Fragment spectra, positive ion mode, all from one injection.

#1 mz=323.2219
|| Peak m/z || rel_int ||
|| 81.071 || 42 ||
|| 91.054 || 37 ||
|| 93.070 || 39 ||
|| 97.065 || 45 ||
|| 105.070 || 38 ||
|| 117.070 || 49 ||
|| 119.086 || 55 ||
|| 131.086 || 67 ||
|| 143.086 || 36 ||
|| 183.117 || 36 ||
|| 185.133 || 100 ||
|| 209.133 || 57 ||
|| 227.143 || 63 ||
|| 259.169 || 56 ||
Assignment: C19H31O4+; most likely C19H30O4 as [M+H]+. No structure assigned. Retention time: 624 s.
Peak assignments: 91.054 = C7H7+; 93.070 = C7H9+; 97.065 = C6H9O+; 105.070 = C8H9+; 117.070 = C9H9+; 119.086 = C9H11+; 131.086 = C10H11+; 143.086 = C11H11+; 209.133 = C16H17+; 227.143 = C16H19O+ (C3H12O3 lost); 259.169 = C17H23O2+ (C2H8O2 lost)

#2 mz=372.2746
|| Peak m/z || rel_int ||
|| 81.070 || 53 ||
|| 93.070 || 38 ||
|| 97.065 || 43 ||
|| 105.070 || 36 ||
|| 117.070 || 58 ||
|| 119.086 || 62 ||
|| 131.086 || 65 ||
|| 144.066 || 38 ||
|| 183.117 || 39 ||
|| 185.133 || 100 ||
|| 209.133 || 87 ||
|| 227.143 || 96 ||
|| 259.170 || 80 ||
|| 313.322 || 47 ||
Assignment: C20H38NO5+; most likely C20H37NO5 as [M+H]+. No structure assigned. This scan alone may not settle the call. Retention time: 625 s.
Peak assignments: 81.070 = C6H9+; 93.070 = C7H9+; 97.065 = C6H9O+; 105.070 = C8H9+; 117.070 = C9H9+; 119.086 = C9H11+; 131.086 = C10H11+; 144.066 = C6H10NO3+; 183.117 = C14H15+; 185.133 = C14H17+; 259.170 = C17H23O2+
Structure candidates for C20H37NO5 [M+H]+, most likely first: 5-methoxy-5-oxo-4-(tetradecanoylamino)pentanoic acid, CCCCCCCCCCCCCC(=O)NC(CCC(=O)O)C(=O)OC: 0.12; 2-(pentadecanoylamino)pentanedioic acid, CCCCCCCCCCCCCCC(=O)NC(CCC(=O)O)C(=O)O (in silico): 0.06; none of these: 0.82

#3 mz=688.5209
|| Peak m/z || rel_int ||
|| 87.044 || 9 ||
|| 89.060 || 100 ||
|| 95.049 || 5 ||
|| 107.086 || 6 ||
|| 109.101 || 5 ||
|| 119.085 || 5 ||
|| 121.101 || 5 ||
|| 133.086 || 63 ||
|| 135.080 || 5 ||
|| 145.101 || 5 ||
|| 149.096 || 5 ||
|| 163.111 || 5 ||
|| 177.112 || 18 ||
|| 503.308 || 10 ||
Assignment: C34H74NO12+; most likely C34H70O12 as [M+NH4]+. No structure assigned. Retention time: 625 s.
Peak assignments: 87.044 = C4H7O2+; 89.060 = C4H9O2+; 95.049 = C6H7O+; 107.086 = C8H11+; 109.101 = C8H13+; 119.085 = C9H11+; 121.101 = C9H13+; 133.086 = C6H13O3+; 135.080 = C9H11O+; 145.101 = C11H13+; 149.096 = C10H13O+; 163.111 = C11H15O+; 177.112 = C8H17O4+; 503.308 = C22H47O12+
Structure candidates for C34H70O12 [M+NH4]+, most likely first: CCCCCCCCCCCCOCCOCCOCCOCCOCCOCCOCCOCCOCCOCCOCCO: 0.19; none of these: 0.81

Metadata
Source given for the study: Ocean Environmental Samples
Instrument: Q Exactive
Method: Q Exactive
Data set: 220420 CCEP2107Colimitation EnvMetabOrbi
